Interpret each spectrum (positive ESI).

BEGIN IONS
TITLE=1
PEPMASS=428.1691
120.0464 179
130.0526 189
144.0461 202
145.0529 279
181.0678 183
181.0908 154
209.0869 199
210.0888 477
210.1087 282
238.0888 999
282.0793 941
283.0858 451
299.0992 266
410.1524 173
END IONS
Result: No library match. Tentative formulas, best first: C22H26N3O4S+ (score 0.21, explains 100%). Losses from the precursor: H2O to 410.1524. RT = 7.3 min

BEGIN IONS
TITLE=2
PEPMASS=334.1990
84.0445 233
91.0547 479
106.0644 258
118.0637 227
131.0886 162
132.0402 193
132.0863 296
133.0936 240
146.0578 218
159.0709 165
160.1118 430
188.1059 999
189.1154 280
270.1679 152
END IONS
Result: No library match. Tentative formulas, best first: C14H28N3O6+ (score 0.09, explains 77%). RT = 8.2 min

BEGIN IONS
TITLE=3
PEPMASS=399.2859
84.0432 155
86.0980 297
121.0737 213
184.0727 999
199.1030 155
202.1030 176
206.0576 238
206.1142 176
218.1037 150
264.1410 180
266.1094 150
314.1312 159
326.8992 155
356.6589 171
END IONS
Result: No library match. Formula: undetermined. By mass alone: 86.0980 C5H12N+. RT = 8.3 min

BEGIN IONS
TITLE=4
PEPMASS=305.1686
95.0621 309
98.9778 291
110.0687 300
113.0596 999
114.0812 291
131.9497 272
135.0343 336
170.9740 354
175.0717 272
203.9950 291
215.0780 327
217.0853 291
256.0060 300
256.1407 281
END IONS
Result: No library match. Formula: undetermined. By mass alone: 95.0621 C5H7N2+. RT = 8.7 min

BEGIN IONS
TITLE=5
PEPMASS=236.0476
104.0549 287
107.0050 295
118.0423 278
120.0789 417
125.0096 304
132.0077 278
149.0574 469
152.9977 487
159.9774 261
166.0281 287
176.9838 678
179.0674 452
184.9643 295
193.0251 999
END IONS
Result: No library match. Formula: undetermined. Losses from the precursor: C5H7NO3 to 107.0050. RT = 9.6 min

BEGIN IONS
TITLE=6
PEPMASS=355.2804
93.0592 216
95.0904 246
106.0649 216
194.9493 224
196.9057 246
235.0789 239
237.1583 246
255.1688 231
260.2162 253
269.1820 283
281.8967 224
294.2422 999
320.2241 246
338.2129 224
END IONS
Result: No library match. Formula: undetermined. RT = 10.3 min

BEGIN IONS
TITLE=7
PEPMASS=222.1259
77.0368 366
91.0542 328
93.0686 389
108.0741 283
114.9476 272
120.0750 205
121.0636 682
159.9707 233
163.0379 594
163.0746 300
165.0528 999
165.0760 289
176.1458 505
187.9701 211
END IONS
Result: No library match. Tentative formulas, best first: C11H16N3O2+ (score 0.34, explains 56%). RT = 12.8 min

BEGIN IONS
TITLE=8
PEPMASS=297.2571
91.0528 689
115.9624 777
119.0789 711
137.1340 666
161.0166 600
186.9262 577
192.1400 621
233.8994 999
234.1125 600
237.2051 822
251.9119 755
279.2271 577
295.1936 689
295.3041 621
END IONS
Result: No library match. Formula: undetermined. By mass alone: 137.1340 C10H17+. RT = 14.9 min

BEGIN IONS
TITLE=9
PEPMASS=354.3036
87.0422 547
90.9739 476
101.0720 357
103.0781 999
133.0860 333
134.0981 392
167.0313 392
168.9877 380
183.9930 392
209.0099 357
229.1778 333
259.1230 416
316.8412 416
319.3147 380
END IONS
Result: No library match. Formula: undetermined. By mass alone: 101.0720 C4H9N2O+, 87.0422 C4H7O2+. RT = 16.2 min

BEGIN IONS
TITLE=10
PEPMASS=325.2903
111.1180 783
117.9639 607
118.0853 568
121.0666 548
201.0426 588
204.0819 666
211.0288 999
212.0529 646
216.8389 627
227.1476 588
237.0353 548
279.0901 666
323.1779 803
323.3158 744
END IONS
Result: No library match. Formula: undetermined. By mass alone: 118.0853 C5H12NO2+, 111.1180 C8H15+. RT = 16.3 min

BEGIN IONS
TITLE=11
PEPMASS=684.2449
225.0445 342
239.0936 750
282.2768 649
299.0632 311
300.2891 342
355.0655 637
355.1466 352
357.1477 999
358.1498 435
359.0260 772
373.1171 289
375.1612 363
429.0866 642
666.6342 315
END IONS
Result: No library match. Formula: undetermined. RT = 16.8 min

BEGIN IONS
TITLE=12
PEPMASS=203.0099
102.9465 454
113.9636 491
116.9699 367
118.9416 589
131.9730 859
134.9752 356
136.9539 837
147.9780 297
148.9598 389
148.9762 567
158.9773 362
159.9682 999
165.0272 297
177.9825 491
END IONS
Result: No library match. Formula: undetermined. Losses from the precursor: 3 H2O to 148.9762. RT = 17.1 min

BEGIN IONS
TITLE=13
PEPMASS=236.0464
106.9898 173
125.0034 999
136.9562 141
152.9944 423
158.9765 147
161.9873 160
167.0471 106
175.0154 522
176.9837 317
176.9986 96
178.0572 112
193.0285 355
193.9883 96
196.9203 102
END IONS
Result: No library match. Formula: undetermined. RT = 20.0 min
